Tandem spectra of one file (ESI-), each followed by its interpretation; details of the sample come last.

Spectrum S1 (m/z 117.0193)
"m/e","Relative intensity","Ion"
"73.030","100","C3H5O2- loss of CO2"
"99.009","10","C4H3O3- loss of H2O"
"117.019","24","C4H5O4- precursor"
Interpretation: [M-H]- of C4H6O4, probably Succinic acid, O=C(O)CCC(=O)O.
Ranked candidates for C4H6O4 [M-H]-: Succinic acid, O=C(O)CCC(=O)O 0.73; something else 0.27

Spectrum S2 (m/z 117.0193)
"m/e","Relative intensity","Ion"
"73.029","100","C3H5O2- loss of CO2"
"99.009","10","C4H3O3- loss of H2O"
"117.019","21","C4H5O4- precursor"
Interpretation: [M-H]- of C4H6O4, probably Succinic acid, O=C(O)CCC(=O)O.
Ranked candidates for C4H6O4 [M-H]-: Succinic acid, O=C(O)CCC(=O)O 0.73; something else 0.27

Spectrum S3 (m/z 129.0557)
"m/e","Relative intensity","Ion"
"53.923","4",""
"72.098","5",""
"85.029","7","C4H5O2- loss of C2H4O"
"85.066","6","C5H9O- loss of CO2"
"104.871","4",""
"129.056","100","C6H9O3- precursor"
Interpretation: C6H9O3-; most likely C6H10O3 as [M-H]-. No structure assigned.
Ranked candidates for C6H10O3 [M-H]-: 2,4-dimethyloxetane-3-carboxylic acid, CC1OC(C)C1C(=O)O 0.08; 2-Oxohexanoic acid, CCCCC(=O)C(=O)O 0.08; something else 0.84

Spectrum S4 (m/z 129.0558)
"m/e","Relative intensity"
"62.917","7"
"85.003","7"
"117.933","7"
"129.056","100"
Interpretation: Tentative composition C6H9O3-.

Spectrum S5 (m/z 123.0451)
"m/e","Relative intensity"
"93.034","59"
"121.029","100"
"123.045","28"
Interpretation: C7H7O2-; most likely C7H8O2 as [M-H]-. No structure assigned.

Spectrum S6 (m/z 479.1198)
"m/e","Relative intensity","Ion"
"57.035","5","C3H5O-"
"59.014","10","C2H3O2-"
"61.988","7",""
"71.014","7","C3H3O2-"
"78.959","7",""
"88.988","19","C2HO4-"
"89.024","7","C3H5O3-"
"96.960","100",""
"101.024","5","C4H5O3-"
"125.024","41","C6H5O3-"
"151.004","11",""
"152.012","8",""
"153.019","5","C7H5O4-"
"155.108","8","C9H15O2-"
"165.019","12","C8H5O4-"
"178.999","6",""
"199.098","4","C10H15O4-"
"284.033","12","C15H8O6-•"
"289.072","27","C15H13O6-"
"299.056","21","C16H11O6-"
"317.068","11","C16H13O7-"
"479.120","26","C22H23O12- precursor"
Interpretation: C22H23O12-; most likely C22H24O12 as [M-H]-. No structure assigned.

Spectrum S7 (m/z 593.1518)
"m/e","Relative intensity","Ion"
"187.040","4","C11H7O3-"
"211.040","4","C13H7O3-"
"227.035","46","C13H7O4-"
"229.051","17","C13H9O4-"
"255.030","79",""
"256.037","5",""
"257.046","9","C14H9O5-"
"284.033","89","C15H8O6-•"
"285.041","100","C15H9O6-"
"533.260","4",""
"593.152","96","C27H29O15- precursor"
Interpretation: Tentatively kaempferol-3-O-rutinoside, CC1OC(OCC2OC(Oc3c(-c4ccc(O)cc4)oc4cc(O)cc(O)c4c3=O)C(O)C(O)C2O)C(O)C(O)C1O or a related isomer (C27H30O15, [M-H]-). Likely class: Flavonoids.
Ranked candidates for C27H30O15 [M-H]-: kaempferol-3-O-rutinoside, CC1OC(OCC2OC(Oc3c(-c4ccc(O)cc4)oc4cc(O)cc(O)c4c3=O)C(O)C(O)C2O)C(O)C(O)C1O 0.67; Kaempferol-3-O-glucoside-3''-rhamnoside, CC1OC(OC2C(O)C(CO)OC(Oc3c(-c4ccc(O)cc4)oc4cc(O)cc(O)c4c3=O)C2O)C(O)C(O)C1O 0.03; Kaempferol-7-O-neohesperidoside, CC1OC(OC2C(Oc3c(-c4ccc(O)cc4)oc4cc(O)cc(O)c4c3=O)OC(CO)C(O)C2O)C(O)C(O)C1O 0.03; something else 0.27

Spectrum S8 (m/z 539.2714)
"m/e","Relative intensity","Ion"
"55.019","8","C3H3O-"
"57.035","5","C3H5O-"
"59.014","74","C2H3O2-"
"61.988","4",""
"71.014","63","C3H3O2-"
"73.029","26","C3H5O2-"
"83.014","13","C4H3O2-"
"85.030","34","C4H5O2-"
"87.009","5","C3H3O3-"
"89.024","20","C3H5O3-"
"95.014","5","C5H3O2-"
"97.029","4","C5H5O2-"
"99.009","14","C4H3O3-"
"101.024","61","C4H5O3-"
"113.024","25","C5H5O3-"
"125.024","4","C6H5O3-"
"153.056","5","C8H9O3-"
"159.030","5","C6H7O5-"
"161.046","17","C6H9O5-"
"347.208","22","C17H31O7-"
"479.250","94","C22H39O11- loss of C2H4O2"
"539.272","100","C24H43O13- precursor"
Interpretation: Tentative composition C24H43O13-.

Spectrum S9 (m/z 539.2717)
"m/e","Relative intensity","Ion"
"55.019","6","C3H3O-"
"57.035","5","C3H5O-"
"59.014","56","C2H3O2-"
"71.014","50","C3H3O2-"
"73.029","24","C3H5O2-"
"83.014","10","C4H3O2-"
"85.030","26","C4H5O2-"
"87.009","3","C3H3O3-"
"89.024","18","C3H5O3-"
"95.014","4","C5H3O2-"
"97.029","3","C5H5O2-"
"99.009","11","C4H3O3-"
"101.024","43","C4H5O3-"
"113.024","19","C5H5O3-"
"115.040","2","C5H7O3-"
"125.024","4","C6H5O3-"
"159.030","4","C6H7O5-"
"161.046","11","C6H9O5-"
"347.208","18","C17H31O7-"
"407.229","3","C19H35O9-"
"479.250","62","C22H39O11- loss of C2H4O2"
"539.272","100","C24H43O13- precursor"
Interpretation: Tentative composition C24H43O13-.

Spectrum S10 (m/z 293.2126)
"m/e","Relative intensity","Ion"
"59.014","14","C2H3O2-"
"68.996","11",""
"71.014","2","C3H3O2-"
"89.024","2","C3H5O3-"
"112.986","10",""
"120.045","4",""
"164.035","2",""
"169.123","4","C10H17O2-"
"197.118","38","C11H17O3- loss of C7H12"
"220.147","4","C14H20O2-•"
"221.155","5","C14H21O2- loss of C4H8O"
"236.105","2",""
"275.202","40","C18H27O2- loss of H2O"
"293.213","100","C18H29O3- precursor"
Interpretation: Tentatively the lipid FA 18:3;O (C18H30O3, [M-H]-).

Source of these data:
Mass spectrometer: Q Exactive Orbitrap
